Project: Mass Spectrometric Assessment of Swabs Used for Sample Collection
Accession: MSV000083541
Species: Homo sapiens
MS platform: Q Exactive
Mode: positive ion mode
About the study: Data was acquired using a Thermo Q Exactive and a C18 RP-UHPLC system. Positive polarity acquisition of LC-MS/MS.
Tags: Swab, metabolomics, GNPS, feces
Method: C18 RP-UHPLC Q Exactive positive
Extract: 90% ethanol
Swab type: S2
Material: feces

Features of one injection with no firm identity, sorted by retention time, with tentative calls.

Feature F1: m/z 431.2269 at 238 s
249.076 Th, 100; 125.096 Th, 49 [C8H13O+]
189.112 Th, 38 [C9H17O4+]; 97.101 Th, 34 [C7H13+]
287.149 Th, 29 [C14H23O6+ loss of C7H12O3]; 123.081 Th, 26 [C8H11O+]
81.070 Th, 19 [C6H9+]; 151.076 Th, 18 [C9H11O2+]
128.071 Th, 17; 181.050 Th, 16 [C9H9O4+]
161.060 Th, 14 [C10H9O2+]; 227.128 Th, 14 [C12H19O4+]
83.086 Th, 13 [C6H11+]; 133.065 Th, 12 [C9H9O+]
189.054 Th, 11 [C11H9O3+]; 95.086 Th, 11 [C7H11+]
107.086 Th, 11 [C8H11+]; 55.055 Th, 9 [C4H7+]
250.080 Th, 9; 105.070 Th, 8 [C8H9+]
171.102 Th, 7 [C9H15O3+]; 245.139 Th, 7 [C12H21O5+ loss of C9H14O4]
79.055 Th, 6 [C6H7+]; 413.219 Th, 6 [C21H33O8+ loss of H2O]
67.055 Th, 6 [C5H7+]; 127.076 Th, 6 [C7H11O2+]
221.082 Th, 6 [C12H13O4+]; 123.044 Th, 5 [C7H7O2+]
Call: Composition C21H35O9+; not identified further.

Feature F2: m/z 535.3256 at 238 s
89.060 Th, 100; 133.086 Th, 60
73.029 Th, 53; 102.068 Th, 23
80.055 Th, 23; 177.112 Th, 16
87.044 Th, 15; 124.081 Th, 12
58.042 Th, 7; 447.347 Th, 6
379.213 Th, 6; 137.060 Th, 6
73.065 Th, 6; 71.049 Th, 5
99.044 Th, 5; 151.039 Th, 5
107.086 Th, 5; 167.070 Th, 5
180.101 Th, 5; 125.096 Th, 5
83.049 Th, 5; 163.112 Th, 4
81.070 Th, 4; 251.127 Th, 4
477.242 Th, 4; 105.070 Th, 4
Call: Candidate ion formulas, none certain: C30H47O8+, score 0.53. If C30H47O8+: peaks explained: 447.347 C28H47O4+, 379.213 C21H31O6+, 251.127 C14H19O4+, 167.070 C9H11O3+, 163.112 C11H15O+, 151.039 C8H7O3+, 137.060 C8H9O2+, 125.096 C8H13O+, 107.086 C8H11+, 105.070 C8H9+, 99.044 C5H7O2+, 87.044 C4H7O2+, 83.049 C5H7O+, 81.070 C6H9+, 73.065 C4H9O+, 73.029 C3H5O2+, 71.049 C4H7O+.

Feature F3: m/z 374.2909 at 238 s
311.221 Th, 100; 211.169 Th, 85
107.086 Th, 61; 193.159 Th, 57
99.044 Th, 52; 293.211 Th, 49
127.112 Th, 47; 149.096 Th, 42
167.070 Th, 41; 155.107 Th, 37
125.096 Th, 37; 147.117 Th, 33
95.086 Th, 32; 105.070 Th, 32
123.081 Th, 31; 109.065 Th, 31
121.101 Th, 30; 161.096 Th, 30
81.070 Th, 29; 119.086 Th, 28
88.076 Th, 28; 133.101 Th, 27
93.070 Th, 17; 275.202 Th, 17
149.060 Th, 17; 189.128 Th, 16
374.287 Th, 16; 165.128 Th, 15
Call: Low-mass fragments fit 165.128 C11H17O+, 155.107 C9H15O2+, 149.096 C10H13O+, 147.117 C11H15+, 133.101 C10H13+, 127.112 C8H15O+, 125.096 C8H13O+, 123.081 C8H11O+, 121.101 C9H13+, 119.086 C9H11+, 109.065 C7H9O+, 107.086 C8H11+, 105.070 C8H9+, 99.044 C5H7O2+, 95.086 C7H11+, 93.070 C7H9+, 88.076 C4H10NO+, 81.070 C6H9+.

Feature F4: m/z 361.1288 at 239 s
329.102 Th, 100 [C18H17O6+ loss of CH4O]; 179.070 Th, 65 [C10H11O3+ loss of C9H10O4]
333.133 Th, 34 [C18H21O6+ loss of CO]; 207.065 Th, 28 [C11H11O4+ loss of C8H10O3]
330.108 Th, 18; 147.044 Th, 16 [C9H7O2+]
361.127 Th, 14 [C19H21O7+ (precursor)]; 167.071 Th, 13 [C9H11O3+ loss of C10H10O4]
269.080 Th, 13 [C16H13O4+ loss of C3H8O3]; 175.039 Th, 13 [C10H7O3+ loss of C9H14O4]
119.049 Th, 10 [C8H7O+]; 301.106 Th, 10
311.091 Th, 9 [C18H15O5+ loss of CH6O2]; 154.063 Th, 9
241.086 Th, 7 [C15H13O3+ loss of C4H8O4]; 107.049 Th, 7 [C7H7O+]
273.113 Th, 7 [C16H17O4+ loss of C3H4O3]; 297.075 Th, 6 [C17H13O5+ loss of C2H8O2]
251.071 Th, 5 [C16H11O3+ loss of C3H10O4]; 213.091 Th, 5 [C14H13O2+ loss of C5H8O5]
223.076 Th, 5 [C15H11O2+ loss of C4H10O5]; 314.080 Th, 5
286.084 Th, 5; 279.065 Th, 5 [C17H11O4+ loss of C2H10O3]
109.065 Th, 4 [C7H9O+]; 195.081 Th, 4 [C14H11O+ loss of C5H10O6]
300.100 Th, 4; 181.065 Th, 4 [C13H9O+ loss of C6H12O6]
Call: Likely formula C19H20O7 ([M+H]+, ion C19H21O7+).

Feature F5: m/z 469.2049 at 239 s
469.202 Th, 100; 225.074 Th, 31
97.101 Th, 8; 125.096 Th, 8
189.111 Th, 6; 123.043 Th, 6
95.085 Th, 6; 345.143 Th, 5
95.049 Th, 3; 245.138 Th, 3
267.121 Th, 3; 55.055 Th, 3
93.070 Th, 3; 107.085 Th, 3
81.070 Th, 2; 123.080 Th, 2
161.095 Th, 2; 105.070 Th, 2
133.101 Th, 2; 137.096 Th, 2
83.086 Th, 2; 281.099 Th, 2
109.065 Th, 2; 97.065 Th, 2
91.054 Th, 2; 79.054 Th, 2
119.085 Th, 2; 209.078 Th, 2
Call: Low-mass fragments fit 137.096 C9H13O+, 133.101 C10H13+, 119.085 C9H11+, 109.065 C7H9O+, 107.085 C8H11+, 105.070 C8H9+, 97.101 C7H13+, 95.085 C7H11+, 93.070 C7H9+, 91.054 C7H7+, 83.086 C6H11+, 81.070 C6H9+, 79.054 C6H7+, 55.055 C4H7+.

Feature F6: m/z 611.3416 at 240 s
303.171 Th, 100 [C17H23N2O3+]; 180.102 Th, 25 [C10H14NO2+]
184.074 Th, 14 [C9H12O4+•]; 304.174 Th, 13
181.050 Th, 12 [C9H9O4+]; 611.341 Th, 11 [C33H47N4O7+ (precursor)]
79.055 Th, 5 [C6H7+]; 131.086 Th, 5 [C10H11+]
81.034 Th, 5 [C5H5O+]; 167.070 Th, 5 [C9H11O3+]
81.070 Th, 5 [C6H9+]; 83.049 Th, 5 [C5H7O+]
93.070 Th, 5 [C7H9+]; 125.059 Th, 4
395.203 Th, 4; 95.049 Th, 4 [C6H7O+]
267.156 Th, 4 [C10H23N2O6+]
Call: Likely formula C33H46N4O7 ([M+H]+, ion C33H47N4O7+). This scan alone may not settle the call.

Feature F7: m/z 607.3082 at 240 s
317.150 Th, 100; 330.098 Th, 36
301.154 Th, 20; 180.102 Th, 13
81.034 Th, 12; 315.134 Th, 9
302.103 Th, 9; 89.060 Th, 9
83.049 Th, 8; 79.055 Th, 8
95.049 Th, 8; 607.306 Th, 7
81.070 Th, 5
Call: Low-mass fragments fit 95.049 C6H7O+, 89.060 C4H9O2+, 83.049 C5H7O+, 81.034 C5H5O+, 79.055 C6H7+.

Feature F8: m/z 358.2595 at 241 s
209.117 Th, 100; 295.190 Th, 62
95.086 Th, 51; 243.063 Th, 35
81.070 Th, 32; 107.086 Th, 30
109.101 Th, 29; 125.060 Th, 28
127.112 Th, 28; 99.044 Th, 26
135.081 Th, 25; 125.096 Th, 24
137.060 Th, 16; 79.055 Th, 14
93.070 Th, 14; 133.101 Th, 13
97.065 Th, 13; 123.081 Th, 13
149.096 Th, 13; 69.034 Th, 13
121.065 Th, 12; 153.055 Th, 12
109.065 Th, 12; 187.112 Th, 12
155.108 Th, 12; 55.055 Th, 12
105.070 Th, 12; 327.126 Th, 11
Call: Candidate ion formulas, none certain: C19H36NO5+, score 0.61. If C19H36NO5+: assigned ions: 295.190 C17H27O4+, 187.112 C13H15O+, 155.108 C9H15O2+, 153.055 C8H9O3+, 149.096 C10H13O+, 137.060 C8H9O2+, 135.081 C9H11O+, 133.101 C10H13+, 127.112 C8H15O+, 125.096 C8H13O+, 125.060 C7H9O2+, 123.081 C8H11O+, 121.065 C8H9O+, 109.101 C8H13+, 109.065 C7H9O+, 107.086 C8H11+, 105.070 C8H9+, 99.044 C5H7O2+, 97.065 C6H9O+, 95.086 C7H11+, 93.070 C7H9+, 81.070 C6H9+, 79.055 C6H7+, 69.034 C4H5O+, 55.055 C4H7+.

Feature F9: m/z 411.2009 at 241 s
139.076 Th, 100 [C8H11O2+]; 125.096 Th, 45 [C8H13O+]
81.070 Th, 33 [C6H9+]; 97.101 Th, 32 [C7H13+]
93.070 Th, 30 [C7H9+]; 111.081 Th, 29 [C7H11O+]
123.081 Th, 26 [C8H11O+]; 95.086 Th, 24 [C7H11+]
167.070 Th, 24 [C9H11O3+]; 227.129 Th, 23 [C12H19O4+ loss of C9H12O4]
121.102 Th, 19 [C9H13+]; 79.055 Th, 19 [C6H7+]
107.086 Th, 18 [C8H11+]; 121.065 Th, 17 [C8H9O+]
95.049 Th, 17 [C6H7O+]; 83.086 Th, 17 [C6H11+]
149.097 Th, 16 [C10H13O+]; 55.055 Th, 16 [C4H7+]
135.081 Th, 15 [C9H11O+]; 189.112 Th, 15 [C9H17O4+]
239.176 Th, 15; 71.050 Th, 14 [C4H7O+]
105.070 Th, 13 [C8H9+]; 109.065 Th, 13 [C7H9O+]
153.091 Th, 11 [C9H13O2+]; 133.101 Th, 8 [C10H13+]
99.044 Th, 8 [C5H7O2+]; 67.055 Th, 7 [C5H7+]
Call: Tentative composition C21H31O8+.

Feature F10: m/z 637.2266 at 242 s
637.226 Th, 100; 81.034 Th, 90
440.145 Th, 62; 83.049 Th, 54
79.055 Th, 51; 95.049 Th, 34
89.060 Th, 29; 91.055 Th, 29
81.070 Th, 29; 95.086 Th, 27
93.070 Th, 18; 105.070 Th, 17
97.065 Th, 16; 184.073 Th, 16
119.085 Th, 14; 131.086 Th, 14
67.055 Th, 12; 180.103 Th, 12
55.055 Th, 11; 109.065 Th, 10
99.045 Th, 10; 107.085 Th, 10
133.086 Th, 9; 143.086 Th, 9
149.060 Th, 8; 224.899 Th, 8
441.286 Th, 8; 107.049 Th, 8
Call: Candidate ion formulas, none certain: C32H38NaO12+, score 0.14. Low-mass fragments fit 143.086 C11H11+, 133.086 C6H13O3+, 131.086 C10H11+, 119.085 C9H11+, 109.065 C7H9O+, 107.085 C8H11+, 107.049 C7H7O+, 105.070 C8H9+, 99.045 C5H7O2+, 97.065 C6H9O+, 95.086 C7H11+, 95.049 C6H7O+, 93.070 C7H9+, 91.055 C7H7+, 89.060 C4H9O2+, 83.049 C5H7O+, 81.070 C6H9+, 81.034 C5H5O+, 79.055 C6H7+, 67.055 C5H7+, 55.055 C4H7+. Possible markers: 91.055 (benzyl or tropylium), 89.060 (polyethylene glycol unit).

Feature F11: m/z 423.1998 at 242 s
123.042 Th, 100 [C5H8NaO2+]; 423.195 Th, 23 [C20H32NaO8+ (precursor)]
80.024 Th, 13; 167.068 Th, 12 [C7H12NaO3+]
83.049 Th, 9 [C5H7O+]; 101.060 Th, 9 [C5H9O2+]
307.152 Th, 8 [C15H24NaO5+ loss of C5H8O3]; 55.055 Th, 8 [C4H7+]
125.096 Th, 7 [C8H13O+]; 405.227 Th, 6
151.037 Th, 6 [C6H8NaO3+]
Call: Tentative composition C20H32NaO8+. This ion alone may not settle the call.

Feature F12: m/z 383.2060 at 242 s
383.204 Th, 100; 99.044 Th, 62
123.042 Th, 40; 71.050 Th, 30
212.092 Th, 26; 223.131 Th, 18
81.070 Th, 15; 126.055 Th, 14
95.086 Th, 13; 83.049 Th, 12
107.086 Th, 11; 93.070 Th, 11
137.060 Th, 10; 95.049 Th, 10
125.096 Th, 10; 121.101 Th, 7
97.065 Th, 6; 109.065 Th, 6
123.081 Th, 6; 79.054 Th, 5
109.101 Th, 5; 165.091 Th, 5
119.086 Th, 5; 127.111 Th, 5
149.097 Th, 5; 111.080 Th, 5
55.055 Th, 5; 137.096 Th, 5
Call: Low-mass fragments fit 149.097 C10H13O+, 126.055 C6H8NO2+, 125.096 C8H13O+, 123.081 C8H11O+, 121.101 C9H13+, 119.086 C9H11+, 109.101 C8H13+, 109.065 C7H9O+, 107.086 C8H11+, 99.044 C5H7O2+, 97.065 C6H9O+, 95.086 C7H11+, 95.049 C6H7O+, 93.070 C7H9+, 83.049 C5H7O+, 81.070 C6H9+, 79.054 C6H7+, 71.050 C4H7O+, 55.055 C4H7+.

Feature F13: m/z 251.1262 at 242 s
251.126 Th, 100 [C12H20NaO4+ (precursor)]; 233.154 Th, 30
107.086 Th, 29 [C8H11+ loss of C4H9NaO4]; 95.086 Th, 21 [C7H11+ loss of C5H9NaO4]
101.060 Th, 17 [C5H9O2+ loss of C7H11NaO2]; 81.070 Th, 12 [C6H9+ loss of C6H11NaO4]
215.144 Th, 12; 93.070 Th, 12 [C7H9+ loss of C5H11NaO4]
173.133 Th, 11; 197.133 Th, 11
123.081 Th, 11 [C8H11O+ loss of C4H9NaO3]; 111.080 Th, 11 [C7H11O+ loss of C5H9NaO3]
105.070 Th, 11 [C8H9+ loss of C4H11NaO4]; 139.075 Th, 10 [C8H11O2+ loss of C4H9NaO2]
109.065 Th, 9 [C7H9O+ loss of C5H11NaO3]; 133.101 Th, 9 [C10H13+ loss of C2H7NaO4]
121.101 Th, 9 [C9H13+ loss of C3H7NaO4]; 123.117 Th, 8 [C9H15+ loss of C3H5NaO4]
127.076 Th, 8 [C7H11O2+ loss of C5H9NaO2]; 175.112 Th, 8 [C12H15O+ loss of H5NaO3]
109.101 Th, 8 [C8H13+ loss of C4H7NaO4]; 145.101 Th, 8 [C11H13+ loss of CH7NaO4]
125.096 Th, 8 [C8H13O+ loss of C4H7NaO3]; 119.086 Th, 7 [C9H11+ loss of C3H9NaO4]
149.097 Th, 7 [C10H13O+ loss of C2H7NaO3]; 131.085 Th, 7 [C10H11+ loss of C2H9NaO4]
191.143 Th, 7; 97.065 Th, 7 [C6H9O+ loss of C6H11NaO3]
Call: Tentative composition C12H20NaO4+.

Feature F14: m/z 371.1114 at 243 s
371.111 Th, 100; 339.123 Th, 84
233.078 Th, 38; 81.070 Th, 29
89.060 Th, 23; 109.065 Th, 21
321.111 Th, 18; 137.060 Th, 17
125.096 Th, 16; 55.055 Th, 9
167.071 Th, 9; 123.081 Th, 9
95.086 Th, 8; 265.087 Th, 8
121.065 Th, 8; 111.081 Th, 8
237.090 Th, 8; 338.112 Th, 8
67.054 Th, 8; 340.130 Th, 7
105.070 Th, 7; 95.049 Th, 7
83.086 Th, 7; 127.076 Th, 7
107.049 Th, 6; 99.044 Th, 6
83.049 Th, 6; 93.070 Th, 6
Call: Low-mass fragments fit 137.060 C8H9O2+, 127.076 C7H11O2+, 125.096 C8H13O+, 123.081 C8H11O+, 121.065 C8H9O+, 111.081 C7H11O+, 109.065 C7H9O+, 107.049 C7H7O+, 105.070 C8H9+, 99.044 C5H7O2+, 95.086 C7H11+, 95.049 C6H7O+, 93.070 C7H9+, 89.060 C4H9O2+, 83.086 C6H11+, 83.049 C5H7O+, 81.070 C6H9+, 67.054 C5H7+, 55.055 C4H7+. Possible markers: 89.060 (polyethylene glycol unit).

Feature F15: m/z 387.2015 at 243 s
143.071 Th, 100 [C7H11O3+]; 83.086 Th, 83 [C6H11+]
125.096 Th, 75 [C8H13O+]; 97.101 Th, 66 [C7H13+]
69.070 Th, 59 [C5H9+]; 189.112 Th, 38 [C9H17O4+ loss of C10H14O4]
175.097 Th, 36 [C8H15O4+]; 387.199 Th, 36 [C19H31O8+ (precursor)]
111.081 Th, 35 [C7H11O+]; 55.055 Th, 27 [C4H7+]
227.128 Th, 24 [C12H19O4+ loss of C7H12O4]; 97.065 Th, 23 [C6H9O+]
79.055 Th, 22 [C6H7+]; 137.060 Th, 21 [C8H9O2+]
107.086 Th, 18 [C8H11+]; 167.071 Th, 17 [C9H11O3+]
161.081 Th, 16 [C7H13O4+]; 125.060 Th, 14 [C7H9O2+]
191.070 Th, 13 [C11H11O3+ loss of C8H20O5]; 157.086 Th, 13 [C8H13O3+]
337.107 Th, 11; 81.070 Th, 10 [C6H9+]
305.080 Th, 10; 115.075 Th, 10 [C6H11O2+]
95.086 Th, 10 [C7H11+]; 67.055 Th, 9 [C5H7+]
93.070 Th, 9 [C7H9+]; 213.113 Th, 9 [C11H17O4+ loss of C8H14O4]
Call: Likely formula C19H30O8 ([M+H]+, ion C19H31O8+).

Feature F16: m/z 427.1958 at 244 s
427.193 Th, 100 [C19H32NaO9+ (precursor)]; 177.055 Th, 30 [C10H9O3+]
267.120 Th, 15 [C12H20NaO5+ loss of C7H12O4]; 183.063 Th, 14 [C7H12NaO4+]
123.044 Th, 13 [C7H7O2+]; 71.086 Th, 13 [C5H11+]
99.080 Th, 12 [C6H11O+]; 275.128 Th, 12 [C16H19O4+ loss of C3H13NaO5]
125.096 Th, 9 [C8H13O+]; 209.079 Th, 7 [C9H14NaO4+]
211.095 Th, 7 [C9H16NaO4+]; 210.082 Th, 5
107.085 Th, 5 [C8H11+]; 93.070 Th, 4 [C7H9+]
245.138 Th, 4 [C12H21O5+ loss of C7H11NaO4]; 197.078 Th, 4 [C8H14NaO4+]
123.080 Th, 4 [C8H11O+]; 165.054 Th, 4 [C9H9O3+]
109.065 Th, 4 [C7H9O+]; 147.044 Th, 4 [C9H7O2+]
83.086 Th, 4 [C6H11+]; 95.086 Th, 4 [C7H11+]
79.054 Th, 4 [C6H7+]; 189.112 Th, 4 [C9H17O4+]
97.101 Th, 2 [C7H13+]; 83.049 Th, 2 [C5H7O+]
99.044 Th, 2 [C5H7O2+]; 59.049 Th, 2 [C3H7O+]
Call: Tentative composition C19H32NaO9+. This scan alone may not settle the call.

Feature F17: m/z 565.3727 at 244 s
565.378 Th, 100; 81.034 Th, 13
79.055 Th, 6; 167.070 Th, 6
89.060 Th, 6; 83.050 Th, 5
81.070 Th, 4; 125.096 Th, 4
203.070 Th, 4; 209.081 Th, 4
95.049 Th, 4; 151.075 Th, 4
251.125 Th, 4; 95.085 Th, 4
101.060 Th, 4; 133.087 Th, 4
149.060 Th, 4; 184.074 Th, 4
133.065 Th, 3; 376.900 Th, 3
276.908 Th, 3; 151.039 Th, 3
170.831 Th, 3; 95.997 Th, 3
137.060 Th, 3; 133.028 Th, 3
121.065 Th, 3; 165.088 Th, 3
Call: Low-mass fragments fit 133.087 C6H13O3+, 125.096 C8H13O+, 121.065 C8H9O+, 101.060 C5H9O2+, 95.085 C7H11+, 95.049 C6H7O+, 89.060 C4H9O2+, 83.050 C5H7O+, 81.070 C6H9+, 81.034 C5H5O+, 79.055 C6H7+. Possible markers: 133.087 (polyethylene glycol unit), 89.060 (polyethylene glycol unit).

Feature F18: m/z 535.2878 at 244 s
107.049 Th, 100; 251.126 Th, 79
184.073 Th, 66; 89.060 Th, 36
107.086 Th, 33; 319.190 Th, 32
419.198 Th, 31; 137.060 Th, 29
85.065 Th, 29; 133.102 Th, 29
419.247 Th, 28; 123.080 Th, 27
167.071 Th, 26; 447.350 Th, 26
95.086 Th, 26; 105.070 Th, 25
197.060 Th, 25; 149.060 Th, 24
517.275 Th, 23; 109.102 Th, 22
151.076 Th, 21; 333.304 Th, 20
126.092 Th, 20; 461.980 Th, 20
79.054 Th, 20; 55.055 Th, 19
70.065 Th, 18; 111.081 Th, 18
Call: Low-mass fragments fit 126.092 C7H12NO+, 111.081 C7H11O+, 109.102 C8H13+, 107.086 C8H11+, 107.049 C7H7O+, 105.070 C8H9+, 95.086 C7H11+, 89.060 C4H9O2+, 85.065 C5H9O+, 79.054 C6H7+, 70.065 C4H8N+, 55.055 C4H7+. Possible markers: 89.060 (polyethylene glycol unit), 70.065 (proline immonium).

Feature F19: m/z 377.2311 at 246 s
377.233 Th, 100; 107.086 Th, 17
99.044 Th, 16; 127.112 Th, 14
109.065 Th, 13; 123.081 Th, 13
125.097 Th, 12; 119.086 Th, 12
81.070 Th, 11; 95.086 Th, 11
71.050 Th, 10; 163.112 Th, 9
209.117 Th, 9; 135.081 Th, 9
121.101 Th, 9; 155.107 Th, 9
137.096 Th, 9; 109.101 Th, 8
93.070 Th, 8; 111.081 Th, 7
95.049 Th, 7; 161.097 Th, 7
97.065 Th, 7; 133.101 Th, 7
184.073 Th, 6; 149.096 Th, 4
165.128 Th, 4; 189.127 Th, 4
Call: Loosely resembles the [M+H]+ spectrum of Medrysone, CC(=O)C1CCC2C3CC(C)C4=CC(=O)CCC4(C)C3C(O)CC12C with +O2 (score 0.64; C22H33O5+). Candidate ion formulas, none certain: C22H33O5+, score 0.88. If C22H33O5+: fragments: 209.117 C12H17O3+, 189.127 C13H17O+, 165.128 C11H17O+, 163.112 C11H15O+, 161.097 C11H13O+, 155.107 C9H15O2+, 149.096 C10H13O+, 137.096 C9H13O+, 135.081 C9H11O+, 133.101 C10H13+, 127.112 C8H15O+, 125.097 C8H13O+, 123.081 C8H11O+, 121.101 C9H13+, 119.086 C9H11+, 111.081 C7H11O+, 109.101 C8H13+, 109.065 C7H9O+, 107.086 C8H11+, 99.044 C5H7O2+, 97.065 C6H9O+, 95.086 C7H11+, 95.049 C6H7O+, 93.070 C7H9+, 81.070 C6H9+, 71.050 C4H7O+.
